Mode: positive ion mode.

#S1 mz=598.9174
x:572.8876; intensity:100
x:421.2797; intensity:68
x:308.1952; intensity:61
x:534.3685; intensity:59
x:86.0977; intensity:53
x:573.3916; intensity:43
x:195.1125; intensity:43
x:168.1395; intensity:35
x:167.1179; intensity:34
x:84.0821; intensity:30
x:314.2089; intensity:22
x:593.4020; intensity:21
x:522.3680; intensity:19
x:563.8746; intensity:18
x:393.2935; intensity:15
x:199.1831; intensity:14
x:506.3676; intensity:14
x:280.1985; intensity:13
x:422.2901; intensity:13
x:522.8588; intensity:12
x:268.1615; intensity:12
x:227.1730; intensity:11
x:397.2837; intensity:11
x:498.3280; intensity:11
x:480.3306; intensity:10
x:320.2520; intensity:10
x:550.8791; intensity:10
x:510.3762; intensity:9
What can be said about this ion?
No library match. Formula: undetermined. Low-mass fragments fit 168.1395 C10H18NO+, 86.0977 C5H12N+, 84.0821 C5H10N+. Retention time: 7.2 min.

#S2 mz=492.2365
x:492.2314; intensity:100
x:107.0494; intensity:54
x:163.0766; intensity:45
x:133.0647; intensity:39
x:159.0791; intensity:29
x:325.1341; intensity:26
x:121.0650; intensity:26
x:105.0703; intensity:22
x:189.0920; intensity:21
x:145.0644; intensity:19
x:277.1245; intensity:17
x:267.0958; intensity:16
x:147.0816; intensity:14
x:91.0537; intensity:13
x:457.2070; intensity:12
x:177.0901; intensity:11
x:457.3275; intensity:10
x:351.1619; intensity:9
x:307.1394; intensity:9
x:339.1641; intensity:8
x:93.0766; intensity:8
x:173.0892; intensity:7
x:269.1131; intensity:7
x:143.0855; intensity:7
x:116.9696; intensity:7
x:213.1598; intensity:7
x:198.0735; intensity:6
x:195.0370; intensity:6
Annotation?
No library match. Formula: undetermined. Low-mass fragments fit 143.0855 C11H11+, 105.0703 C8H9+. Retention time: 7.2 min.

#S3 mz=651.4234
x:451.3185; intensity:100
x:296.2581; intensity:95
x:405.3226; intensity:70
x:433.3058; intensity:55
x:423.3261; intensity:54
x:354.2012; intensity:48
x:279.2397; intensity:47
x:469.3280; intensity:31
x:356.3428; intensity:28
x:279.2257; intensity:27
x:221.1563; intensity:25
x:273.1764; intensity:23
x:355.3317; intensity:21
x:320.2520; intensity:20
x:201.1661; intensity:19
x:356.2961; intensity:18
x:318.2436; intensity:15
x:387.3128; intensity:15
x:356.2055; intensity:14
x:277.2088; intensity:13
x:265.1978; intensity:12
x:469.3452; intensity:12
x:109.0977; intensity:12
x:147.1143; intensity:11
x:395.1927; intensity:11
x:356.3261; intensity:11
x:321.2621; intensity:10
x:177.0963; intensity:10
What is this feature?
Best ion formula, uncertain: C35H59N2O9+. Retention time: 7.2 min.
Peak formulas, by exact mass: 279.2257 = C13H31N2O4+; 296.2581 = C18H34NO2+; 318.2436 = C20H32NO2+; 321.2621 = C17H37O5+; 355.3317 = C21H43N2O2+; 356.2961 = C24H38NO+; 405.3226 = C22H45O6+; 423.3261 = C29H43O2+; 433.3058 = C25H41N2O4+; 451.3185 = C25H43N2O5+

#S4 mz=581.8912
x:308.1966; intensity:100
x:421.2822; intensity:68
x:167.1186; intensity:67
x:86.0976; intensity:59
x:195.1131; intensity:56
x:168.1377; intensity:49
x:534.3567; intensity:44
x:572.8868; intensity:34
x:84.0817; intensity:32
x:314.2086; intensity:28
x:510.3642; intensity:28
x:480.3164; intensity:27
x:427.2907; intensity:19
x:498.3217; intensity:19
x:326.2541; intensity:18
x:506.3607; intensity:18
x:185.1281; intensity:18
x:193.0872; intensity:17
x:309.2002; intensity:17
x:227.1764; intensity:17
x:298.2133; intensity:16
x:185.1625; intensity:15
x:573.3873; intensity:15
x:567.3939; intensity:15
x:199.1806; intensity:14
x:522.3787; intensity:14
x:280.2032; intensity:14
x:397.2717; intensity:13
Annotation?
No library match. Formula: undetermined. Low-mass fragments fit 86.0976 C5H12N+, 84.0817 C5H10N+. Retention time: 7.2 min.

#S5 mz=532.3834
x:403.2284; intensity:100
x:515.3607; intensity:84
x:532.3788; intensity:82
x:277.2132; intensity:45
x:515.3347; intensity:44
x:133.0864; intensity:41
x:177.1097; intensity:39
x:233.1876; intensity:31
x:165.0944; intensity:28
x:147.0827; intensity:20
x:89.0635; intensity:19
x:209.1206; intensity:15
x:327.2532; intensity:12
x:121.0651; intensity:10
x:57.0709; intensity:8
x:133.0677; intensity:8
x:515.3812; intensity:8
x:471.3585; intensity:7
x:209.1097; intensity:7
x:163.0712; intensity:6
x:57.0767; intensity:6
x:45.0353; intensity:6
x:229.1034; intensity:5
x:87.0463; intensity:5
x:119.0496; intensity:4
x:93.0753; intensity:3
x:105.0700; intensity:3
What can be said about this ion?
Best ion formula, uncertain: C28H54NO8+. Some main peaks are unassigned, so the spectrum may be mixed. Retention time: 7.2 min.

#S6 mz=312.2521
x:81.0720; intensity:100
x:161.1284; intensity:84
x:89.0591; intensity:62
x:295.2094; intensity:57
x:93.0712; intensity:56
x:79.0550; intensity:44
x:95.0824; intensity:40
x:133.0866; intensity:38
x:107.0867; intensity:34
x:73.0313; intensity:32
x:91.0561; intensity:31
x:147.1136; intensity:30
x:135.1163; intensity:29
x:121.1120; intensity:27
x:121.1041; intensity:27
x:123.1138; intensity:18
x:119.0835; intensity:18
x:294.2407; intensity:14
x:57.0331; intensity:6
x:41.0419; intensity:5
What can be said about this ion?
Best ion formula, uncertain: C18H34NO3+. Some main peaks are unassigned, so the spectrum may be mixed. Retention time: 7.2 min.

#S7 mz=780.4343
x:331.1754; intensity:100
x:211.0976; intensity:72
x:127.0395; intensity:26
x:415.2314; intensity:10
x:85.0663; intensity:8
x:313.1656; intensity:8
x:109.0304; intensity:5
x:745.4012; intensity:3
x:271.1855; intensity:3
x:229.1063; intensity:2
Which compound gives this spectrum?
Likely formula C37H62O16 ([M+NH4]+, ion C37H66NO16+). Class: Saccharolipids. Retention time: 7.2 min.
Ranked candidates for C37H62O16 [M+NH4]+: 0.28 CC(C)CC(=O)OC1C(CO)OC(OC2(CO)OC(CO)C(OC(=O)CC(C)C)C2OC(=O)CC(C)C)C(OC(=O)CC(C)C)C1OC(=O)CC(C)C; 0.09 CC(C)CC(=O)OCC1OC(COC(=O)CC(C)C)(OC2OC(CO)C(OC(=O)CC(C)C)C(OC(=O)CC(C)C)C2OC(=O)CC(C)C)C(O)C1O; 0.05 CC(C)CC(=O)OCC1OC(CO)(OC2OC(CO)C(OC(=O)CC(C)C)C(O)C2OC(=O)CC(C)C)C(OC(=O)CC(C)C)C1OC(=O)CC(C)C; 0.04 CC(C)CC(=O)OCC1OC(OC2(CO)OC(COC(=O)CC(C)C)C(OC(=O)CC(C)C)C2OC(=O)CC(C)C)C(OC(=O)CC(C)C)C(O)C1O; 0.54 not listed
Peak formulas, by exact mass: 85.0663 = C5H9O+; 127.0395 = C6H7O3+; 211.0976 = C11H15O4+; 313.1656 = C16H25O6+; 331.1754 = C16H27O7+; 415.2314 = C21H35O8+

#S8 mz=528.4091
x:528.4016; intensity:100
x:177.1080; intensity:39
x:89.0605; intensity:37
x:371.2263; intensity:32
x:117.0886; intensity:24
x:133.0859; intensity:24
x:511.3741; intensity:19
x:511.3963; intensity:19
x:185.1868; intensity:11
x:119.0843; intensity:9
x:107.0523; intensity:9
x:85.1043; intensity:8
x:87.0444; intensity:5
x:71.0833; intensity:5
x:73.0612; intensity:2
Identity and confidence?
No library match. Formula: undetermined. Low-mass fragments fit 89.0605 C4H9O2+, 87.0444 C4H7O2+. Retention time: 7.2 min.

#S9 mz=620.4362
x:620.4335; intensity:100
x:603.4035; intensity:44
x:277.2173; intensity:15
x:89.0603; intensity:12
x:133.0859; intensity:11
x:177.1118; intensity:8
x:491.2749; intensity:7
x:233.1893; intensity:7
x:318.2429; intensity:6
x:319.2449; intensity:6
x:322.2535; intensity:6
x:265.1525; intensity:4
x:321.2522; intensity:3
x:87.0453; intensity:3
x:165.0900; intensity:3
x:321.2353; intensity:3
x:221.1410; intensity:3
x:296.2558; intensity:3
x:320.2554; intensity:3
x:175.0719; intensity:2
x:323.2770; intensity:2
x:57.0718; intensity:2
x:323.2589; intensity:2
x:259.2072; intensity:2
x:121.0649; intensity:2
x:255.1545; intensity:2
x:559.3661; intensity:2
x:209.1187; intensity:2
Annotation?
Likely formula C32H58O10 ([M+NH4]+, ion C32H62NO10+). Class: Phenol ethers. Retention time: 7.1 min.
Ranked candidates for C32H58O10 [M+NH4]+: 0.44 CCCCCCCCc1ccc(OCCOCCOCCOCCOCCOCCOCCOCCOCCO)cc1; 0.14 CC(C)CCCCCc1ccc(OCCOCCOCCOCCOCCOCCOCCOCCOCCO)cc1; 0.42 not listed
Peak formulas, by exact mass: 87.0453 = C4H7O2+; 89.0603 = C4H9O2+; 121.0649 = C8H9O+; 133.0859 = C6H13O3+; 165.0900 = C10H13O2+; 177.1118 = C8H17O4+; 233.1893 = C16H25O+; 259.2072 = C18H27O+; 277.2173 = C18H29O2+; 296.2558 = C18H34NO2+; 318.2429 = C20H32NO2+; 322.2535 = C23H32N+; 620.4335 = C32H62NO10+ (precursor)

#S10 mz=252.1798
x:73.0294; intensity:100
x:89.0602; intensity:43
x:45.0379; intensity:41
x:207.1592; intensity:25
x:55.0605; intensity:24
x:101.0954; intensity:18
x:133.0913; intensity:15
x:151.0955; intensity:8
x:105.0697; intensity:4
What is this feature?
[M+NH4]+ of C11H22O5; a weak lead is 2-[2-(2-butoxyethoxy)ethoxy]ethyl formate, CCCCOCCOCCOCCOC=O or something close to it. Class: Carboxylic acids and derivatives. Retention time: 7.2 min.
Ranked candidates for C11H22O5 [M+NH4]+: 0.42 2-[2-(2-butoxyethoxy)ethoxy]ethyl formate, CCCCOCCOCCOCCOC=O; 0.58 not listed
Peak formulas, by exact mass: 73.0294 = C3H5O2+; 89.0602 = C4H9O2+; 101.0954 = C6H13O+; 105.0697 = C8H9+; 151.0955 = C6H15O4+; 207.1592 = C10H23O4+ (CH3NO lost)

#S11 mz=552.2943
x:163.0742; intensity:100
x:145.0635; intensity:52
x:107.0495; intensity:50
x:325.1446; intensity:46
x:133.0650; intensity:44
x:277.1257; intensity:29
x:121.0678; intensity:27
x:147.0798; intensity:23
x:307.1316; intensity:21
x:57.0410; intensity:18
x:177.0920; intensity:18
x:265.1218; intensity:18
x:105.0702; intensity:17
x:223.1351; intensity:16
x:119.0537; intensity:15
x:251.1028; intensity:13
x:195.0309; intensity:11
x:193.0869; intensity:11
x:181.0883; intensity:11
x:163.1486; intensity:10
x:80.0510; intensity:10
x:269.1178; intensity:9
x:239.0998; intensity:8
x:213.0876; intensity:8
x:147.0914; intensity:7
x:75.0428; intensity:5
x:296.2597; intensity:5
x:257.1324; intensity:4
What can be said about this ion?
Best ion formula, uncertain: C32H42NO7+. Retention time: 7.2 min.
Peak formulas, by exact mass: 75.0428 = C3H7O2+; 105.0702 = C8H9+; 107.0495 = C7H7O+; 133.0650 = C9H9O+; 145.0635 = C10H9O+; 147.0798 = C10H11O+; 163.0742 = C10H11O2+; 163.1486 = C12H19+; 177.0920 = C11H13O2+; 193.0869 = C11H13O3+; 257.1324 = C20H17+; 265.1218 = C18H17O2+; 269.1178 = C17H17O3+; 277.1257 = C12H21O7+; 296.2597 = C18H34NO2+; 307.1316 = C20H19O3+; 325.1446 = C20H21O4+

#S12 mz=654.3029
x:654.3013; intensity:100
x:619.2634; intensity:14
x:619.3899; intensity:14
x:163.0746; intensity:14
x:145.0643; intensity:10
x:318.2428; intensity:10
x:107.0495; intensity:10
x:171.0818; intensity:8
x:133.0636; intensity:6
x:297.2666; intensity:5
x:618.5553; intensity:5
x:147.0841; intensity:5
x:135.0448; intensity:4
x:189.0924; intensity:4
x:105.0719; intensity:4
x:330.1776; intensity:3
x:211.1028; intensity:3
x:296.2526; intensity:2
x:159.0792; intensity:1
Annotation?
Best ion formula, uncertain: C39H44NO8+. This scan alone may not settle the call. Retention time: 7.2 min.
Peak formulas, by exact mass: 107.0495 = C7H7O+; 133.0636 = C9H9O+; 135.0448 = C8H7O2+; 145.0643 = C10H9O+; 159.0792 = C11H11O+; 163.0746 = C10H11O2+; 171.0818 = C12H11O+; 189.0924 = C12H13O2+; 318.2428 = C20H32NO2+; 619.2634 = C39H39O7+ (H2O + NH3 lost); 654.3013 = C39H44NO8+ (precursor)

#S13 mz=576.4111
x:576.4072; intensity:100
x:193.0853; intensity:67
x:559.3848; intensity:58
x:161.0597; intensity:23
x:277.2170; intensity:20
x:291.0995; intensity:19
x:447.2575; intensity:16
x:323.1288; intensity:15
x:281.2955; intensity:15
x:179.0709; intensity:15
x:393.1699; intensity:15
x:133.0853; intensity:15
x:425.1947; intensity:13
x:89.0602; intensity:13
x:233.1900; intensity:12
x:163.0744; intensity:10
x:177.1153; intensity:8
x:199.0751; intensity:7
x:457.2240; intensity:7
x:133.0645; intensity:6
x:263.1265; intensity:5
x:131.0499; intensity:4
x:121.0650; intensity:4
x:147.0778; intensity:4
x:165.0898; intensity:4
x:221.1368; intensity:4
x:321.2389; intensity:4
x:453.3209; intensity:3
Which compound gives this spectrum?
[M+NH4]+ of C30H54O9; a weak lead is Anapoe-X-114, CC(C)(C)CC(C)(C)c1ccc(OCCOCCOCCOCCOCCOCCOCCOCCO)cc1 or something close to it. Class: Benzene and substituted derivatives. Retention time: 7.2 min.
Ranked candidates for C30H54O9 [M+NH4]+: 0.41 Anapoe-X-114, CC(C)(C)CC(C)(C)c1ccc(OCCOCCOCCOCCOCCOCCOCCOCCO)cc1; 0.06 CCCCCCCCc1ccc(OCCOCCOCCOCCOCCOCCOCCOCCO)cc1; 0.53 not listed
Peak formulas, by exact mass: 89.0602 = C4H9O2+; 121.0650 = C8H9O+; 131.0499 = C9H7O+; 133.0645 = C9H9O+; 133.0853 = C6H13O3+; 161.0597 = C10H9O2+; 163.0744 = C10H11O2+; 165.0898 = C10H13O2+; 179.0709 = C10H11O3+; 193.0853 = C11H13O3+; 199.0751 = C13H11O2+; 221.1368 = C10H21O5+; 233.1900 = C16H25O+; 263.1265 = C15H19O4+; 277.2170 = C18H29O2+; 447.2575 = C22H39O9+; 559.3848 = C30H55O9+ (NH3 lost); 576.4072 = C30H58NO9+ (precursor)

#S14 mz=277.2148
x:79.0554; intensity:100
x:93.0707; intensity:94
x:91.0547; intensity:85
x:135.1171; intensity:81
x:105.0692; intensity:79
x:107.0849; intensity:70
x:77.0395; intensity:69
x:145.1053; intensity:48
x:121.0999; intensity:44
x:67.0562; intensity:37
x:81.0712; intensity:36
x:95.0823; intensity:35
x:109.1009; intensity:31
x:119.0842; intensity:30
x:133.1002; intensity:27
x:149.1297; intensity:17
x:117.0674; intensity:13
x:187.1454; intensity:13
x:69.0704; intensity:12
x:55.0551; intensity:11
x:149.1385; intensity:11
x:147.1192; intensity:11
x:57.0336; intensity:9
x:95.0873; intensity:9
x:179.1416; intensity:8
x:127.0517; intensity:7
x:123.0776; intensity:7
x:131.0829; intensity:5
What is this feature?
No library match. Candidate ion formulas, none certain: C18H29O2+ 0.43. Low-mass fragments fit 135.1171 C10H15+, 93.0707 C7H9+, 91.0547 C7H7+, 81.0712 C6H9+, 79.0554 C6H7+, 77.0395 C6H5+, 69.0704 C5H9+, 57.0336 C3H5O+, 55.0551 C4H7+. Retention time: 7.2 min.

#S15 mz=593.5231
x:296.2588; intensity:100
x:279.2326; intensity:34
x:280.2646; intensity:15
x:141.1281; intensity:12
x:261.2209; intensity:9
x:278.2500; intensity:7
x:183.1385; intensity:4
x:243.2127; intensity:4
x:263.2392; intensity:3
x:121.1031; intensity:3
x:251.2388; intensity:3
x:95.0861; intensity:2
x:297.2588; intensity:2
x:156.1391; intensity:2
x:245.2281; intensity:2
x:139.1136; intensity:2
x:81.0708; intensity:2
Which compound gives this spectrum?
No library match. Candidate ion formulas, none certain: C36H69N2O4+ 0.32. Retention time: 7.1 min.

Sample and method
Source given for the study: unidentified soil organisms
MS platform: TripleTOF 5600
Method: positive mode, TripleTOF 5600
Material: soil
Study: Nitrogen deposition soil samples
Tags: untargeted soil metabolomics
